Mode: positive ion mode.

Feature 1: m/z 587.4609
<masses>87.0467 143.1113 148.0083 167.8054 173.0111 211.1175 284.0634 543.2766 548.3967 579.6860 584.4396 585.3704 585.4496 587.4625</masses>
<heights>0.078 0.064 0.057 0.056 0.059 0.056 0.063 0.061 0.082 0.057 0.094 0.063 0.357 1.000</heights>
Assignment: Best ion formula, uncertain: C35H64NaO5+. Another ion of the same compound would help confirm this. tR 9.0 min.

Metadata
Sample origin: Homo sapiens
MS platform: maXis impact HD
Sample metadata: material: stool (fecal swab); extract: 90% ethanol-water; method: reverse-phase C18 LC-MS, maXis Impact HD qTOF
Project: American Gut Phase 1 - Metabolomics
Tags: human, stool, fecal, metabolome
Accession: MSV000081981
